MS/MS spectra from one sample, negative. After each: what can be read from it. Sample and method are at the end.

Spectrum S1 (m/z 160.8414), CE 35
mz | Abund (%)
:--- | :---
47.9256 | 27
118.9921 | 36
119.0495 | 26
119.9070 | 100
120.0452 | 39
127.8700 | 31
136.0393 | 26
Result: Likely inorganic or metal-containing ion. This scan alone may not settle the call. Estimated probability 0.78. Observed at 585 s.

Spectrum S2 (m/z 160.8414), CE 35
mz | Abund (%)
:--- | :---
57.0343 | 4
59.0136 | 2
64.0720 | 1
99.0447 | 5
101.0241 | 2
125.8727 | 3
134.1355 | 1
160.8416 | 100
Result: Likely inorganic or metal-containing ion. This scan alone may not settle the call. Estimated probability 0.78. Observed at 585 s.

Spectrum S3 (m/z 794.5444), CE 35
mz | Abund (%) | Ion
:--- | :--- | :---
168.0425 | 3 | 
224.0684 | 3 | 
255.2319 | 36 | C16H31O2-
256.2350 | 4 | 
281.2476 | 100 | C18H33O2-
282.2509 | 14 | 
480.3077 | 2 | 
Result: A weak lead: PC 34:1, C42H82NO8P, [M+Cl]-. Estimated probability 0.53. Observed at 586 s.

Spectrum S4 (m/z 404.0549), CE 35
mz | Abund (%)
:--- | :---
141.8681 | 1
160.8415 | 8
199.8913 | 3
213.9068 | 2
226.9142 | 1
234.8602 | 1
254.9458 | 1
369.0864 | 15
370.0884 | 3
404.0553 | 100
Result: Likely inorganic or metal-containing ion. Estimated probability 0.80. Observed at 586 s.

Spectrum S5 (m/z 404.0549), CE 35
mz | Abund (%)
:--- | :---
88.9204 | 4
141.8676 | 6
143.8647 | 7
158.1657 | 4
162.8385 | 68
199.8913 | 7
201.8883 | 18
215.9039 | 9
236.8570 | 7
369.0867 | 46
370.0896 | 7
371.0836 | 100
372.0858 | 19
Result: Likely metal adduct ion. Estimated probability 0.66. Observed at 586 s.

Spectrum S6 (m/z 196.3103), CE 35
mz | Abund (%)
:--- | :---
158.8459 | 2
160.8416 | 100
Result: Likely inorganic or metal-containing ion. Estimated probability 0.80. Observed at 586 s.

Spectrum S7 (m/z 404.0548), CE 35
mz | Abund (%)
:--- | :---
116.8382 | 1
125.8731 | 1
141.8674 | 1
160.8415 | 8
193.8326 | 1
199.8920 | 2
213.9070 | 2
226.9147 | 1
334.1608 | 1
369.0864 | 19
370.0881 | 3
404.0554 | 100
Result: Likely inorganic or metal-containing ion. Estimated probability 0.80. Observed at 587 s.

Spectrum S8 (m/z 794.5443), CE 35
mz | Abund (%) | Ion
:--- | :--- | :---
168.0425 | 4 | 
224.0683 | 3 | 
255.2320 | 38 | C16H31O2-
256.2353 | 4 | 
281.2476 | 100 | C18H33O2-
282.2509 | 14 | 
480.3076 | 2 | 
Result: A weak lead: PC 34:1, C42H82NO8P, [M+Cl]-. Estimated probability 0.53. Observed at 587 s.

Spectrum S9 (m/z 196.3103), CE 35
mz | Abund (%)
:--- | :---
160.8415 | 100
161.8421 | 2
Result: Likely inorganic or metal-containing ion. Estimated probability 0.80. Observed at 587 s.

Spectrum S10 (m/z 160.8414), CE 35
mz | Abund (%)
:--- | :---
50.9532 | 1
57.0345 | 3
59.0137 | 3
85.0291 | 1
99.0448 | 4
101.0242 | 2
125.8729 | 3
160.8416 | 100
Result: Likely inorganic or metal-containing ion. This scan alone may not settle the call. Estimated probability 0.78. Observed at 587 s.

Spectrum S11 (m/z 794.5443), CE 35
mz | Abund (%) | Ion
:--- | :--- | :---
168.0425 | 4 | 
224.0685 | 3 | 
255.2320 | 39 | C16H31O2-
256.2353 | 5 | 
281.2476 | 100 | C18H33O2-
282.2509 | 14 | 
Result: A weak lead: PC 34:1, C42H82NO8P, [M+Cl]-. Estimated probability 0.53. Observed at 588 s.

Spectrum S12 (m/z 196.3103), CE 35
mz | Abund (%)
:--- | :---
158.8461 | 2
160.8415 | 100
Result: Likely inorganic or metal-containing ion. Estimated probability 0.80. Observed at 588 s.

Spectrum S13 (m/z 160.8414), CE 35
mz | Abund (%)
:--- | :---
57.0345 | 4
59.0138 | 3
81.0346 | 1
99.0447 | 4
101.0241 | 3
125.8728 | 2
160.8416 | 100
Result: Likely inorganic or metal-containing ion. This scan alone may not settle the call. Estimated probability 0.78. Observed at 588 s.

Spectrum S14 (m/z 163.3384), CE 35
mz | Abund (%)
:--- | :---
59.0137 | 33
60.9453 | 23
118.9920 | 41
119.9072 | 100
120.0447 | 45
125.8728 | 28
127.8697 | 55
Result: No confident formula. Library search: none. Observed at 588 s.

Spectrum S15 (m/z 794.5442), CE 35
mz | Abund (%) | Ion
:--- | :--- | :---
168.0424 | 4 | 
224.0685 | 3 | 
255.2319 | 36 | C16H31O2-
256.2354 | 5 | 
281.2475 | 100 | C18H33O2-
282.2508 | 14 | 
Result: A weak lead: PC 34:1, C42H82NO8P, [M+Cl]-. Estimated probability 0.53. Observed at 589 s.

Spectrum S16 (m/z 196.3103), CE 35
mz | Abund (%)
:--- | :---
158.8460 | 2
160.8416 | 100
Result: Likely inorganic or metal-containing ion. Estimated probability 0.80. Observed at 589 s.

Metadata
MS platform: Thermo Orbitrap Exploris 480
Run type: pooled QC
Sample: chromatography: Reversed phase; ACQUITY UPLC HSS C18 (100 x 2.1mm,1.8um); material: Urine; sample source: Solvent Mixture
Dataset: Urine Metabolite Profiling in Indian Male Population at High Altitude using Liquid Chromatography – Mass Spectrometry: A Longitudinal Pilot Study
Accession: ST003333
